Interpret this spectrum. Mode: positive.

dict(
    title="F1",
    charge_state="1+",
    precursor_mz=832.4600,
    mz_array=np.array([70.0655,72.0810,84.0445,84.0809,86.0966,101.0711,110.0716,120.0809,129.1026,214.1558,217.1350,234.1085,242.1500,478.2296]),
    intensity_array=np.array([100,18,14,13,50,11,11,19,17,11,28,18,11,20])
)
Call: Likely formula C39H61N9O11 ([M+H]+, ion C39H62N9O11+). Likely class: Polypeptides. RT 3.3 min.
Peak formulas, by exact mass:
  70.0655: C4H8N+
  72.0810: C4H10N+
  84.0445: C4H6NO+
  84.0809: C5H10N+
  86.0966: C5H12N+
  101.0711: C4H9N2O+
  110.0716: C5H8N3+
  120.0809: C8H10N+
  129.1026: C6H13N2O+
  214.1558: C10H20N3O2+
  234.1085: C8H16N3O5+
  242.1500: C11H20N3O3+

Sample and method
Species: Mus musculus
Instrument: Q Exactive
Material: stomach
Method: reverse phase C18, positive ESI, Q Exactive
Extract: methanol-water (1:1)
Dataset: ABX 3D Mouse Plates 1-16
Tags: 3DMouse
Repository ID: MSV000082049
